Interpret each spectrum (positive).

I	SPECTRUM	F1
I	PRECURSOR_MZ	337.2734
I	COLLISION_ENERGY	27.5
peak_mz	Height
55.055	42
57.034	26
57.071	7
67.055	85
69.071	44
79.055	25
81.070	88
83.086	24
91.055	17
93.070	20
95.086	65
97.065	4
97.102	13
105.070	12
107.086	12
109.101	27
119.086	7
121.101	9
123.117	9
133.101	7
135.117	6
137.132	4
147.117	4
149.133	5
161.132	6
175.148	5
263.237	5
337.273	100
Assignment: Likely the lipid MG 18:2 (C21H38O4, [M+H-H2O]+).
Annotated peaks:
337.273 precursor
263.237 C18H31O+ (loss of C3H6O2)
175.148 C13H19+
161.132 C12H17+
149.133 C11H17+
147.117 C11H15+
137.132 C10H17+
135.117 C10H15+
133.101 C10H13+
123.117 C9H15+
121.101 C9H13+
119.086 C9H11+
109.101 C8H13+
107.086 C8H11+
105.070 C8H9+
97.102 C7H13+
97.065 C6H9O+
95.086 C7H11+
93.070 C7H9+
91.055 C7H7+
83.086 C6H11+
81.070 C6H9+
79.055 C6H7+
69.071 C5H9+
67.055 C5H7+
57.071 C4H9+
57.034 C3H5O+
55.055 C4H7+

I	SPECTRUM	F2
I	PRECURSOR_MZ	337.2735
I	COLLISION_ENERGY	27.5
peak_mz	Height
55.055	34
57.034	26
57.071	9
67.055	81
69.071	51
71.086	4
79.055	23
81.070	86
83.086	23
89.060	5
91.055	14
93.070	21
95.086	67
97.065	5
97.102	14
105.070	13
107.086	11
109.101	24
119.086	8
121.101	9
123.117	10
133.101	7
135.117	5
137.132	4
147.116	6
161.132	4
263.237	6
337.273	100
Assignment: Likely the lipid MG 18:2 (C21H38O4, [M+H-H2O]+).
Annotated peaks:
337.273 precursor
263.237 C18H31O+ (loss of C3H6O2)
161.132 C12H17+
147.116 C11H15+
137.132 C10H17+
135.117 C10H15+
133.101 C10H13+
123.117 C9H15+
121.101 C9H13+
119.086 C9H11+
109.101 C8H13+
107.086 C8H11+
105.070 C8H9+
97.102 C7H13+
97.065 C6H9O+
95.086 C7H11+
93.070 C7H9+
91.055 C7H7+
83.086 C6H11+
81.070 C6H9+
79.055 C6H7+
71.086 C5H11+
69.071 C5H9+
67.055 C5H7+
57.071 C4H9+
57.034 C3H5O+
55.055 C4H7+

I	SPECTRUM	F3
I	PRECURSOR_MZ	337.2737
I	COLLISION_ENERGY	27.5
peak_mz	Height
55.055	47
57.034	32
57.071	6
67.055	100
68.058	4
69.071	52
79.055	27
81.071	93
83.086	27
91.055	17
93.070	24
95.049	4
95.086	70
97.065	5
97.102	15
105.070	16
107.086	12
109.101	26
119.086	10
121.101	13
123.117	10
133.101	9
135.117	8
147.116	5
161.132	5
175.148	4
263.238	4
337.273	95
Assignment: Likely the lipid MG 18:2 (C21H38O4, [M+H-H2O]+).
Annotated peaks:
337.273 precursor
263.238 C18H31O+ (loss of C3H6O2)
161.132 C12H17+
147.116 C11H15+
135.117 C10H15+
133.101 C10H13+
123.117 C9H15+
121.101 C9H13+
119.086 C9H11+
109.101 C8H13+
107.086 C8H11+
105.070 C8H9+
97.102 C7H13+
97.065 C6H9O+
95.086 C7H11+
95.049 C6H7O+
93.070 C7H9+
91.055 C7H7+
83.086 C6H11+
81.071 C6H9+
79.055 C6H7+
69.071 C5H9+
67.055 C5H7+
57.071 C4H9+
57.034 C3H5O+
55.055 C4H7+

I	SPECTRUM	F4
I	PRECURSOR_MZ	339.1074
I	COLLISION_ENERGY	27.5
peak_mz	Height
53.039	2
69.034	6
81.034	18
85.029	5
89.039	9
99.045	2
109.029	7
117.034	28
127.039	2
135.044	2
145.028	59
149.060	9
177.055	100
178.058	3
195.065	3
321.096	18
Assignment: [M+H-H2O]+ of C16H20O9; a weak lead is HY-N2723, COc1cc(C=CC(=O)OCC2OC(O)C(O)C(O)C2O)ccc1O or something close to it. Likely class: Cinnamic acids and derivatives.
Annotated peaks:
321.096 C16H17O7+ (loss of H2O)
177.055 C10H9O3+
149.060 C9H9O2+
145.028 C9H5O2+
117.034 C8H5O+
109.029 C6H5O2+
89.039 C7H5+
85.029 C4H5O2+
81.034 C5H5O+
69.034 C4H5O+
Possible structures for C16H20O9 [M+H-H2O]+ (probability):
HY-N2723, COc1cc(C=CC(=O)OCC2OC(O)C(O)C(O)C2O)ccc1O 0.19
Feruloyl Hexoside, COc1cc(C=CC(=O)OC2OC(CO)C(O)C(O)C2O)ccc1O 0.14
other 0.67

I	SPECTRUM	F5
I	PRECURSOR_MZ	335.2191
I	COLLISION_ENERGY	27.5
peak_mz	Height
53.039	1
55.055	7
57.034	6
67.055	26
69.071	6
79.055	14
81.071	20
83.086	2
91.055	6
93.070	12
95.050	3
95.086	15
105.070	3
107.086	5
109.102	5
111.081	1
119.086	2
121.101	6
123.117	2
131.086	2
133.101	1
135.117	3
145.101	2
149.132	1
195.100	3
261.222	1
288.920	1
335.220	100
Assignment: C18H32NaO4+; most likely C18H32O4 as [M+Na]+. No structure assigned.
Annotated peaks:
335.220 precursor
195.100 C9H16NaO3+
149.132 C11H17+
145.101 C11H13+
135.117 C10H15+
131.086 C10H11+
123.117 C9H15+
121.101 C9H13+
119.086 C9H11+
109.102 C8H13+
107.086 C8H11+
105.070 C8H9+
95.086 C7H11+
95.050 C6H7O+
93.070 C7H9+
91.055 C7H7+
83.086 C6H11+
81.071 C6H9+
79.055 C6H7+
69.071 C5H9+
67.055 C5H7+
57.034 C3H5O+
55.055 C4H7+

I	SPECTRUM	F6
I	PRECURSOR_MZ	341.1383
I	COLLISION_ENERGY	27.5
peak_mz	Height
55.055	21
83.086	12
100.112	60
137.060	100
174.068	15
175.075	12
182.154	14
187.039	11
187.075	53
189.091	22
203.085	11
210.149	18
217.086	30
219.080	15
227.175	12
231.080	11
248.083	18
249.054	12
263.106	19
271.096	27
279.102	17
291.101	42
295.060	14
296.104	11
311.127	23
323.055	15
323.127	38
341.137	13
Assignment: Tentatively pinoresinol, COc1cc(C2OCC3C(c4ccc(O)c(OC)c4)OCC23)ccc1O (C20H22O6, [M+H-H2O]+).
Annotated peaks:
341.137 precursor
323.127 C20H19O4+ (loss of H2O)
296.104 C18H16O4+•
291.101 C19H15O3+ (loss of CH6O2)
279.102 C18H15O3+ (loss of C2H6O2)
271.096 C16H15O4+ (loss of C4H6O)
263.106 C18H15O2+ (loss of C2H6O3)
248.083 C17H12O2+•
231.080 C17H11O+
219.080 C16H11O+
217.086 C13H13O3+
203.085 C16H11+
189.091 C12H13O2+
187.075 C12H11O2+
187.039 C11H7O3+
175.075 C11H11O2+
174.068 C11H10O2+•
137.060 C8H9O2+
83.086 C6H11+
55.055 C4H7+
Possible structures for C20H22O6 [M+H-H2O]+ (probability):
pinoresinol, COc1cc(C2OCC3C(c4ccc(O)c(OC)c4)OCC23)ccc1O 0.68
COc1cc(C2c3cc(O)c(OC)cc3CC3C(O)OCC23)ccc1O 0.08
COc1cc(C2c3cc(O)c(OC)cc3C(O)C3COCC23)ccc1O 0.07
other 0.17

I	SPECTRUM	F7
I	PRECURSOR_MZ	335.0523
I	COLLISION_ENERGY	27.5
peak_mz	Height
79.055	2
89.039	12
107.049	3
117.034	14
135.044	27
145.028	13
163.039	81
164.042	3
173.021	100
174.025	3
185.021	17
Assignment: Ion formula probably C17H12NaO6+.
Annotated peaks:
185.021 C9H6NaO3+
173.021 C8H6NaO3+
163.039 C9H7O3+
145.028 C9H5O2+
135.044 C8H7O2+
117.034 C8H5O+
89.039 C7H5+

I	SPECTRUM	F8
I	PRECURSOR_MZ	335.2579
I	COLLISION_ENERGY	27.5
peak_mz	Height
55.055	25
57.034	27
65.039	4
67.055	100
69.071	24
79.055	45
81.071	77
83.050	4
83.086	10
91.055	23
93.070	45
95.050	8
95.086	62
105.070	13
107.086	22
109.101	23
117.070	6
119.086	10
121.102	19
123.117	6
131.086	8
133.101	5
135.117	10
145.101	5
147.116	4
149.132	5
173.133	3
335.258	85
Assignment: Tentatively the lipid MG 18:3 (C21H36O4, [M+H-H2O]+).
Annotated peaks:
335.258 precursor
149.132 C11H17+
145.101 C11H13+
135.117 C10H15+
133.101 C10H13+
131.086 C10H11+
123.117 C9H15+
121.102 C9H13+
119.086 C9H11+
117.070 C9H9+
109.101 C8H13+
107.086 C8H11+
105.070 C8H9+
95.086 C7H11+
95.050 C6H7O+
93.070 C7H9+
91.055 C7H7+
83.086 C6H11+
83.050 C5H7O+
81.071 C6H9+
79.055 C6H7+
69.071 C5H9+
67.055 C5H7+
65.039 C5H5+
57.034 C3H5O+
55.055 C4H7+

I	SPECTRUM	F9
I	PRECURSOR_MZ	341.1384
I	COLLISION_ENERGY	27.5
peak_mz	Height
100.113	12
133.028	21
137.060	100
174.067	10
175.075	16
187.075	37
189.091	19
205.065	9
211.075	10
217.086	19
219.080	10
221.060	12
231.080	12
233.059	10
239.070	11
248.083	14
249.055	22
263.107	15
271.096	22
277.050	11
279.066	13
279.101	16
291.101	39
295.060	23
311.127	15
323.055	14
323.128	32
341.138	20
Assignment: Tentatively pinoresinol, COc1cc(C2OCC3C(c4ccc(O)c(OC)c4)OCC23)ccc1O (C20H22O6, [M+H-H2O]+).
Annotated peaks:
341.138 precursor
323.128 C20H19O4+ (loss of H2O)
291.101 C19H15O3+ (loss of CH6O2)
279.101 C18H15O3+ (loss of C2H6O2)
279.066 C17H11O4+ (loss of C3H10O)
271.096 C16H15O4+ (loss of C4H6O)
263.107 C18H15O2+ (loss of C2H6O3)
248.083 C17H12O2+•
239.070 C15H11O3+
231.080 C17H11O+
221.060 C15H9O2+
219.080 C16H11O+
217.086 C13H13O3+
211.075 C14H11O2+
205.065 C15H9O+
189.091 C12H13O2+
187.075 C12H11O2+
175.075 C11H11O2+
137.060 C8H9O2+
133.028 C8H5O2+
Possible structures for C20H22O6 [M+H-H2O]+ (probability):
pinoresinol, COc1cc(C2OCC3C(c4ccc(O)c(OC)c4)OCC23)ccc1O 0.68
COc1cc(C2c3cc(O)c(OC)cc3CC3C(O)OCC23)ccc1O 0.08
COc1cc(C2c3cc(O)c(OC)cc3C(O)C3COCC23)ccc1O 0.07
other 0.17

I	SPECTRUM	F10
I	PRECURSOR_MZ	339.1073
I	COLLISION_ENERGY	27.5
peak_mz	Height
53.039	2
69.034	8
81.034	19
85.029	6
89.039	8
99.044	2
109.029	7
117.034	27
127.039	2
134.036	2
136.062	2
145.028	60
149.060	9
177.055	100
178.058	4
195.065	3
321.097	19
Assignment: [M+H-H2O]+ of C16H20O9; a weak lead is HY-N2723, COc1cc(C=CC(=O)OCC2OC(O)C(O)C(O)C2O)ccc1O or something close to it. Likely class: Cinnamic acids and derivatives.
Annotated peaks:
321.097 C16H17O7+ (loss of H2O)
177.055 C10H9O3+
149.060 C9H9O2+
145.028 C9H5O2+
117.034 C8H5O+
109.029 C6H5O2+
89.039 C7H5+
85.029 C4H5O2+
81.034 C5H5O+
69.034 C4H5O+
Possible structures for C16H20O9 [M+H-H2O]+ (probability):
HY-N2723, COc1cc(C=CC(=O)OCC2OC(O)C(O)C(O)C2O)ccc1O 0.19
Feruloyl Hexoside, COc1cc(C=CC(=O)OC2OC(CO)C(O)C(O)C2O)ccc1O 0.14
other 0.67

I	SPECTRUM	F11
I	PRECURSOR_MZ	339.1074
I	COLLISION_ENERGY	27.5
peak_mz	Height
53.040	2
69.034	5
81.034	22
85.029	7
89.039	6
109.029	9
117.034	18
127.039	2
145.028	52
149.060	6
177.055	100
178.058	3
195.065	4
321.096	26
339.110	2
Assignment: [M+H-H2O]+ of C16H20O9; a weak lead is HY-N2723, COc1cc(C=CC(=O)OCC2OC(O)C(O)C(O)C2O)ccc1O or something close to it. Likely class: Cinnamic acids and derivatives.
Annotated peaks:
339.110 precursor
321.096 C16H17O7+ (loss of H2O)
177.055 C10H9O3+
149.060 C9H9O2+
145.028 C9H5O2+
117.034 C8H5O+
109.029 C6H5O2+
89.039 C7H5+
85.029 C4H5O2+
81.034 C5H5O+
69.034 C4H5O+
Possible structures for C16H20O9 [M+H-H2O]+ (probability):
HY-N2723, COc1cc(C=CC(=O)OCC2OC(O)C(O)C(O)C2O)ccc1O 0.19
Feruloyl Hexoside, COc1cc(C=CC(=O)OC2OC(CO)C(O)C(O)C2O)ccc1O 0.14
other 0.67

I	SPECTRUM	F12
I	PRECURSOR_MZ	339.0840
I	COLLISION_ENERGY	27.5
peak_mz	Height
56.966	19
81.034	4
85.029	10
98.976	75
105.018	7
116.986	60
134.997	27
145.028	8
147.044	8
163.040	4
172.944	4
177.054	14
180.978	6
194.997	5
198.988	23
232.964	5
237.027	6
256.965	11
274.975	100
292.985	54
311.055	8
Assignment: Likely calcium adduct ion: CaC11H20N2O6Na+.

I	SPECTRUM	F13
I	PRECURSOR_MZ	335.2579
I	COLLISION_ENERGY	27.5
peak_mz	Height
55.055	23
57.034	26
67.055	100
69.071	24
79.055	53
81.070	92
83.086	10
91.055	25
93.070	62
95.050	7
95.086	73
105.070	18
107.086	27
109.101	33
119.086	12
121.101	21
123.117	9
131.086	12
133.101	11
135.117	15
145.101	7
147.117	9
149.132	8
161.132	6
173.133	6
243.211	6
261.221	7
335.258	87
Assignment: Tentatively the lipid MG 18:3 (C21H36O4, [M+H-H2O]+).
Annotated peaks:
335.258 precursor
261.221 C18H29O+ (loss of C3H6O2)
243.211 C18H27+ (loss of C3H8O3)
173.133 C13H17+
161.132 C12H17+
149.132 C11H17+
147.117 C11H15+
145.101 C11H13+
135.117 C10H15+
133.101 C10H13+
131.086 C10H11+
123.117 C9H15+
121.101 C9H13+
119.086 C9H11+
109.101 C8H13+
107.086 C8H11+
105.070 C8H9+
95.086 C7H11+
95.050 C6H7O+
93.070 C7H9+
91.055 C7H7+
83.086 C6H11+
81.070 C6H9+
79.055 C6H7+
69.071 C5H9+
67.055 C5H7+
57.034 C3H5O+
55.055 C4H7+

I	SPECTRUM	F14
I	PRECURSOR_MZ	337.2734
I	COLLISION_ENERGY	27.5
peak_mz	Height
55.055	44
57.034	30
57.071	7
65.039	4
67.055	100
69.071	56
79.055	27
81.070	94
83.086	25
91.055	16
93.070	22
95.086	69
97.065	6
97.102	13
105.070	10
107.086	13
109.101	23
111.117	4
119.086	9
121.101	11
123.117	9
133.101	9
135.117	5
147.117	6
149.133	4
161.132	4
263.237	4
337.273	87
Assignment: Likely the lipid MG 18:2 (C21H38O4, [M+H-H2O]+).
Annotated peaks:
337.273 precursor
161.132 C12H17+
147.117 C11H15+
135.117 C10H15+
133.101 C10H13+
123.117 C9H15+
121.101 C9H13+
119.086 C9H11+
111.117 C8H15+
109.101 C8H13+
107.086 C8H11+
105.070 C8H9+
97.102 C7H13+
97.065 C6H9O+
95.086 C7H11+
93.070 C7H9+
91.055 C7H7+
83.086 C6H11+
81.070 C6H9+
79.055 C6H7+
69.071 C5H9+
67.055 C5H7+
57.071 C4H9+
57.034 C3H5O+
55.055 C4H7+

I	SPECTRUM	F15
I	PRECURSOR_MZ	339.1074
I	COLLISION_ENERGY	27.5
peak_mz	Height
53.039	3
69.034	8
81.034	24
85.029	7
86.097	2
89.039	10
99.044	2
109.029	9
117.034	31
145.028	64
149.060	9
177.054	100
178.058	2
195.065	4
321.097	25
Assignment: [M+H-H2O]+ of C16H20O9; a weak lead is HY-N2723, COc1cc(C=CC(=O)OCC2OC(O)C(O)C(O)C2O)ccc1O or something close to it. Likely class: Cinnamic acids and derivatives.
Annotated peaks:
321.097 C16H17O7+ (loss of H2O)
195.065 C10H11O4+
177.054 C10H9O3+
149.060 C9H9O2+
145.028 C9H5O2+
117.034 C8H5O+
109.029 C6H5O2+
89.039 C7H5+
85.029 C4H5O2+
81.034 C5H5O+
69.034 C4H5O+
Possible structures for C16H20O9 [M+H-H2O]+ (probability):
HY-N2723, COc1cc(C=CC(=O)OCC2OC(O)C(O)C(O)C2O)ccc1O 0.19
Feruloyl Hexoside, COc1cc(C=CC(=O)OC2OC(CO)C(O)C(O)C2O)ccc1O 0.14
other 0.67

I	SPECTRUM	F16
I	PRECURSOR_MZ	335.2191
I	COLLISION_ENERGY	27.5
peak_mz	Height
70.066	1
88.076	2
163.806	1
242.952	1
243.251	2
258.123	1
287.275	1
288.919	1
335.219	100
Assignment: By mass alone: 88.076 C4H10NO+, 70.066 C4H8N+.

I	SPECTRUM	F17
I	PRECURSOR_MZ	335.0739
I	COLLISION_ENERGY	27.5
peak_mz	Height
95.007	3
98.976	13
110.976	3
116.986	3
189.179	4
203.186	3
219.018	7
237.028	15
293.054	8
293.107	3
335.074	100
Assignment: Likely calcium adduct ion: CaC7H21NO11+.

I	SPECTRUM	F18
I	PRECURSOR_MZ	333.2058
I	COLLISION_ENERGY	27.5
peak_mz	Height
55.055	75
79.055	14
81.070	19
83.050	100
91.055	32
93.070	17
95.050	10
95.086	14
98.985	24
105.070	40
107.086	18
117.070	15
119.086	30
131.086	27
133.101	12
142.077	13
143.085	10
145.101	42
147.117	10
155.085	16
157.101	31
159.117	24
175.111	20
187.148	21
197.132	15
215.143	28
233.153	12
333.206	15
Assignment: C20H29O4+; most likely C20H28O4 as [M+H]+. No structure assigned.
Annotated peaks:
333.206 precursor
233.153 C15H21O2+
215.143 C15H19O+
197.132 C15H17+
187.148 C14H19+
175.111 C12H15O+
159.117 C12H15+
157.101 C12H13+
155.085 C12H11+
147.117 C11H15+
145.101 C11H13+
143.085 C11H11+
142.077 C11H10+•
133.101 C10H13+
131.086 C10H11+
119.086 C9H11+
117.070 C9H9+
107.086 C8H11+
105.070 C8H9+
95.086 C7H11+
95.050 C6H7O+
93.070 C7H9+
91.055 C7H7+
83.050 C5H7O+
81.070 C6H9+
79.055 C6H7+
55.055 C4H7+

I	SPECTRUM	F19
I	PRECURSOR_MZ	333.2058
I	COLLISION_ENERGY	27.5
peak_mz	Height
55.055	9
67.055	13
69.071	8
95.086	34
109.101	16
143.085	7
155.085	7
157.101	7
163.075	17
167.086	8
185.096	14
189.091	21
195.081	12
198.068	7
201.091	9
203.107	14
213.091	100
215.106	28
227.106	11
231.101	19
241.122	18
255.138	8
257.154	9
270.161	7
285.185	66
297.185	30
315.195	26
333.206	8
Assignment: C20H29O4+; most likely C20H28O4 as [M+H]+. No structure assigned.
Annotated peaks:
333.206 precursor
315.195 C20H27O3+ (loss of H2O)
297.185 C20H25O2+ (loss of 2 H2O)
285.185 C19H25O2+ (loss of CH4O2)
257.154 C17H21O2+ (loss of C3H8O2)
255.138 C17H19O2+ (loss of C3H10O2)
215.106 C14H15O2+
203.107 C13H15O2+
201.091 C13H13O2+
189.091 C12H13O2+
185.096 C13H13O+
167.086 C13H11+
163.075 C10H11O2+
157.101 C12H13+
155.085 C12H11+
143.085 C11H11+
109.101 C8H13+
95.086 C7H11+
69.071 C5H9+
67.055 C5H7+
55.055 C4H7+
Possible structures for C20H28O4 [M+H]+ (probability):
CC(C)c1cc2c(c(O)c1O)C13CCCC(C)(C)C1C(O)C2CO3 0.04
CC(C)(O)c1cc2c(c(O)c1O)C13CCCC(C)(C)C1CC2OC3 0.04
CC(CO)c1cc2c(c(O)c1O)CC13CCCC(C)(C)C1CC2O3 0.04
CC(C)c1cc2c(c(O)c1O)C13CCCC(C)(C)C1CC2OC3O 0.03
other 0.85
